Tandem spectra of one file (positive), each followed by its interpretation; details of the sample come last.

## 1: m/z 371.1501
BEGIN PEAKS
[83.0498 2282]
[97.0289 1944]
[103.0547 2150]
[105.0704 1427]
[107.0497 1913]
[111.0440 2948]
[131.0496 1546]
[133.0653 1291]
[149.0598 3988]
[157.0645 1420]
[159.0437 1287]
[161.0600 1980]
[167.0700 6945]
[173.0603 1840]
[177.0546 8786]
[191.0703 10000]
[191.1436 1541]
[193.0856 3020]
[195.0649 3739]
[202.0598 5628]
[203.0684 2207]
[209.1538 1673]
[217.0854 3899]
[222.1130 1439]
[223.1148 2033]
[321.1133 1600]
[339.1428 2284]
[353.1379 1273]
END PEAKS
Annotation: Fragments with one fitting formula: 111.0440 C6H7O2+, 107.0497 C7H7O+, 105.0704 C8H9+, 103.0547 C8H7+, 97.0289 C5H5O2+, 83.0498 C5H7O+. Elutes at 3.7 min.

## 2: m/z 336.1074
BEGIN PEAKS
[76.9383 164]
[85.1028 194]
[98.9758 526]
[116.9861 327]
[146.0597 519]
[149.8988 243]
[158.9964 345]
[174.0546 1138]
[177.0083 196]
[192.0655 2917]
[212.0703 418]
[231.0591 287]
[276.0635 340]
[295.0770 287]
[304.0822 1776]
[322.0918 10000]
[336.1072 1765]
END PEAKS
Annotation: Precursor loses CH4O to 304.0822, C6H10O5 to 174.0546. Formula candidates: C16H18NO7+ (score 0.94, explains 53%). Assuming C16H18NO7+: peaks explained: 322.0918 C15H16NO7+, 304.0822 C15H14NO6+, 212.0703 C13H10NO2+, 192.0655 C10H10NO3+, 174.0546 C10H8NO2+, 146.0597 C9H8NO+. Elutes at 3.6 min.

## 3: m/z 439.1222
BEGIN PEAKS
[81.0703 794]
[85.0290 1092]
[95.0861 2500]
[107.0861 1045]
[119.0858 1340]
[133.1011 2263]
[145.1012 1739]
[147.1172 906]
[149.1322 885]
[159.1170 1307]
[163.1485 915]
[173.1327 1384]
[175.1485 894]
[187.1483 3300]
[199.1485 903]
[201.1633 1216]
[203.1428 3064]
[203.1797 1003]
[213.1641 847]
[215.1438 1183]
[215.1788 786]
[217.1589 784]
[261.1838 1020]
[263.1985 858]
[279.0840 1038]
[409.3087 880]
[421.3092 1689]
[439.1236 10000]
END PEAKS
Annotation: Fragments with one fitting formula: 173.1327 C13H17+, 163.1485 C12H19+, 159.1170 C12H15+, 149.1322 C11H17+, 147.1172 C11H15+, 145.1012 C11H13+, 133.1011 C10H13+, 119.0858 C9H11+, 107.0861 C8H11+, 95.0861 C7H11+, 85.0290 C4H5O2+, 81.0703 C6H9+. Formula candidates: C20H23O11+ (score 0.32, explains 81%). Elutes at 3.7 min.

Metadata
Sample origin: Stachytarpheta cayennensis
Mass spectrometer: Q Exactive
Extract: methanol-water (4:1)
Latitude and longitude as deposited: 21.64 N, 158.06 W
Method: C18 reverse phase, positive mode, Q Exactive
Material: plant
Title: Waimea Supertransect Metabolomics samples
